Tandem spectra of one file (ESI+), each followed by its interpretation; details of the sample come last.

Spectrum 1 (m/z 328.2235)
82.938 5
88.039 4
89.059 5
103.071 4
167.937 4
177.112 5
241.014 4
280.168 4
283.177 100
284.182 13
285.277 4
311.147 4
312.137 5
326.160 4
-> Formula candidates: C16H30N3O4+ 0.22. Observed at 2.2 min.

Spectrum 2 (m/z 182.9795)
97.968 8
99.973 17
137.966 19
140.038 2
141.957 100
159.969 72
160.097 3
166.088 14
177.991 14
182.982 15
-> Likely inorganic or metal-containing ion. A better scan would help confirm this. (p = 0.61). Observed at 1.6 min.

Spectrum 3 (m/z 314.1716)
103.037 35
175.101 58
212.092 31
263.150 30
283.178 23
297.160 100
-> Ion formula probably C19H24NO3+. A better scan would help confirm this. Some main peaks are unassigned, so the spectrum may be mixed. Observed at 2.1 min.

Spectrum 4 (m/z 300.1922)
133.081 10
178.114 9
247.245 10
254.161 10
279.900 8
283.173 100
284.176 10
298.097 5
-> Ion formula probably C19H26NO2+. A better scan would help confirm this. Some main peaks are unassigned, so the spectrum may be mixed. Observed at 1.9 min.

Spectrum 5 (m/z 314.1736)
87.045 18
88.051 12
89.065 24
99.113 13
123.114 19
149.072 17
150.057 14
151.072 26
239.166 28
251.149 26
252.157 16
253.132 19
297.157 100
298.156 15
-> Ion formula probably C19H24NO3+. A better scan would help confirm this. Some main peaks are unassigned, so the spectrum may be mixed. Observed at 2.1 min.

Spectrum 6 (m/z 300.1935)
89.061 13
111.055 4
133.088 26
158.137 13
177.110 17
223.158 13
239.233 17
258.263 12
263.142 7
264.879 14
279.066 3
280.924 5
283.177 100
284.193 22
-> Ion formula probably C19H26NO2+. A better scan would help confirm this. Some main peaks are unassigned, so the spectrum may be mixed. Observed at 2.0 min.

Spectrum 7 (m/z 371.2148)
89.059 36
133.087 100
153.057 22
177.114 74
187.102 12
269.150 11
300.042 4
325.208 20
327.200 16
353.208 22 C21H30NaO3+ (H2O lost)
-> Ion formula probably C21H32NaO4+. Another ion of the same compound would help confirm this. (p = 0.55). Observed at 2.4 min.

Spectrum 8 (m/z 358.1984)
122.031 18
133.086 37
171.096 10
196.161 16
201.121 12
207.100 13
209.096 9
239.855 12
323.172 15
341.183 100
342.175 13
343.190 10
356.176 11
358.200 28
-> Ion formula probably C21H28NO4+. A better scan would help confirm this. Some main peaks are unassigned, so the spectrum may be mixed. Observed at 2.3 min.

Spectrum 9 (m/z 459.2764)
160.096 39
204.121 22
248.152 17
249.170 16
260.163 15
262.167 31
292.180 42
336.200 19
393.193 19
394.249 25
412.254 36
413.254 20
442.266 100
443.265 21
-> Not annotated. Observed at 2.5 min.

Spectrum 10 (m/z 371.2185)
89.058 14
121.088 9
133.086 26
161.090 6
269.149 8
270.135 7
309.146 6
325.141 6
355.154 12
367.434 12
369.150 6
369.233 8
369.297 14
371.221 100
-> Ion formula probably C21H32NaO4+. Another ion of the same compound would help confirm this. Observed at 2.4 min.

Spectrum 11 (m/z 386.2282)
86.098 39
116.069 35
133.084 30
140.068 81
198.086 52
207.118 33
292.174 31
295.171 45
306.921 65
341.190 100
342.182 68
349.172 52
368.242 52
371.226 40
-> By mass alone: 116.069 C5H10NO2+, 86.098 C5H12N+. Observed at 2.4 min.

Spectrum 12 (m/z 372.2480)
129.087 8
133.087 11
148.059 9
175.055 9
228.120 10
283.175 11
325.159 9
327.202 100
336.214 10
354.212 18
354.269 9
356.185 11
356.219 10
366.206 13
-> Formula candidates: C18H34N3O5+ 0.46. Observed at 2.3 min.

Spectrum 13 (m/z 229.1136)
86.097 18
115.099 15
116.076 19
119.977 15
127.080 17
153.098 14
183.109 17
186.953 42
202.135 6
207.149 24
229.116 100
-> Mass differences fit CH2O2 to 183.109. By mass alone: 86.097 C5H12N+. Observed at 1.4 min.

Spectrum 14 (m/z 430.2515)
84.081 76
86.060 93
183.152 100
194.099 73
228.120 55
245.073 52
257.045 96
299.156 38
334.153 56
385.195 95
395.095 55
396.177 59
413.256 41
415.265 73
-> Mass differences fit C2H7N to 385.195. By mass alone: 86.060 C4H8NO+, 84.081 C5H10N+. Observed at 2.5 min.

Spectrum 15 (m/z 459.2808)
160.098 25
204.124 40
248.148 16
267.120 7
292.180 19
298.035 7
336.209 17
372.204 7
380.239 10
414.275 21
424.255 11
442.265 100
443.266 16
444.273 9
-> Ion formula probably C20H43O11+. A better scan would help confirm this. Some main peaks are unassigned, so the spectrum may be mixed. Observed at 2.5 min.

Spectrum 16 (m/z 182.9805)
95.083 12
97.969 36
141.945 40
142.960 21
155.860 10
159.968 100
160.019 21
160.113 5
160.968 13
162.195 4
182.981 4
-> Likely inorganic or metal-containing ion. A better scan would help confirm this. (p = 0.78). Observed at 1.7 min.

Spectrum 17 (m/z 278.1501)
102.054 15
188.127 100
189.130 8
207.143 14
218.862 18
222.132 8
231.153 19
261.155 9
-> Formula candidates: C12H25NO4P+ 0.32. By mass alone: 102.054 C4H8NO2+. Observed at 2.2 min.

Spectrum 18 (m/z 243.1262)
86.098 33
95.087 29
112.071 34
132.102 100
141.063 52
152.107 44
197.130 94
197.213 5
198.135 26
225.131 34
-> By mass alone: 95.087 C7H11+, 86.098 C5H12N+. Observed at 2.4 min.

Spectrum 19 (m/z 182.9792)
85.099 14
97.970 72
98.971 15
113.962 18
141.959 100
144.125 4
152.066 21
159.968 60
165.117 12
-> Likely inorganic or metal-containing ion. (p = 0.80). Observed at 1.1 min.

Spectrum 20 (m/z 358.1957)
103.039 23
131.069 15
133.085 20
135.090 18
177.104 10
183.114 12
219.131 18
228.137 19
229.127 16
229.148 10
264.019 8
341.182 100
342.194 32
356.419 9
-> Ion formula probably C16H28N3O6+. Another ion of the same compound would help confirm this. Observed at 2.3 min.

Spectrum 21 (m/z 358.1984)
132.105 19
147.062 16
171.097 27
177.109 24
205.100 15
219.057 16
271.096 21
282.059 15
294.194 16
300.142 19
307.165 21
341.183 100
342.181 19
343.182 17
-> Ion formula probably C21H28NO4+. A better scan would help confirm this. Some main peaks are unassigned, so the spectrum may be mixed. Observed at 2.2 min.

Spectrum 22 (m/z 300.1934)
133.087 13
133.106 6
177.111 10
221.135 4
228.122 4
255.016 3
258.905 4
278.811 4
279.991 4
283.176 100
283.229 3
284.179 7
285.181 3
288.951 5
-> Ion formula probably C19H26NO2+. Some main peaks are unassigned, so the spectrum may be mixed. Observed at 2.2 min.

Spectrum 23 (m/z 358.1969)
87.045 25 C4H7O2+
103.039 35 C4H7O3+
133.081 24
163.074 20 C10H11O2+
163.100 24
207.136 32 C13H19O2+
239.147 21
253.133 26
284.131 20 C17H18NO3+ (C4H10O lost)
324.180 24
327.204 19
341.181 78
342.179 48
358.202 100 C21H28NO4+ precursor
-> Ion formula probably C21H28NO4+. A better scan would help confirm this. (p = 0.59). Observed at 2.3 min.

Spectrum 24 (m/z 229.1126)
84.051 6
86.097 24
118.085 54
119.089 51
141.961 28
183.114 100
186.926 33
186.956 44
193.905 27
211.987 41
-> By mass alone: 118.085 C5H12NO2+, 86.097 C5H12N+. Observed at 1.5 min.

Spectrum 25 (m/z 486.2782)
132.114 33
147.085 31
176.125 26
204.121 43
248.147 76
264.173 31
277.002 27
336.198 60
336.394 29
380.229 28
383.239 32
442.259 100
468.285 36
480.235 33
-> By mass alone: 132.114 C5H14N3O+. Observed at 2.6 min.

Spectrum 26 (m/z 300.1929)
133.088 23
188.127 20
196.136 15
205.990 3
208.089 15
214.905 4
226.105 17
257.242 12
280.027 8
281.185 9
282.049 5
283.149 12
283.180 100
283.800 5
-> Ion formula probably C19H26NO2+. A better scan would help confirm this. Some main peaks are unassigned, so the spectrum may be mixed. Observed at 1.9 min.

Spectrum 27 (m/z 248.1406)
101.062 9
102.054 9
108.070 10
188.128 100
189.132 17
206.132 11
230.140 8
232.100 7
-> Mass differences fit C2H2O to 206.132. By mass alone: 102.054 C4H8NO2+. Observed at 2.4 min.

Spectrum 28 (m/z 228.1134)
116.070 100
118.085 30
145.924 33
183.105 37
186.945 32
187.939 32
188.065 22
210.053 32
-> Unassigned. Observed at 1.4 min.

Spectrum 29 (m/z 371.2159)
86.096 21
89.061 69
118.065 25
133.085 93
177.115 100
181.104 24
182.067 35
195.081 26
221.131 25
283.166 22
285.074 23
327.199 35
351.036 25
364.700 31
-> By mass alone: 89.061 C4H9O2+, 86.096 C5H12N+. Observed at 2.4 min.

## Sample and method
Organism: Homo sapiens
MS platform: maXis
Preparation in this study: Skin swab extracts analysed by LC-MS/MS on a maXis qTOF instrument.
Run details: material: skin swab extract
Data set: skin swabs
Tags: skin swabs, lesions
MassIVE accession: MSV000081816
